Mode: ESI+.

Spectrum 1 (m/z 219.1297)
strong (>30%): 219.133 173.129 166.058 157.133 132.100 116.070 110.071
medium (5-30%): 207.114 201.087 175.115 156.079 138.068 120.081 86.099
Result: Possibly a dimer of the ion at 110.071. Elutes at 0.8 min.

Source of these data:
Source: Staphylococcus warneri
MS platform: maXis
Extract: methanol
Material: bacterial culture supernatant extract
Setting: healthy human skin isolate
Medium: Tryptic Soy Broth
Study: Staphylococcus healthy skin isolates
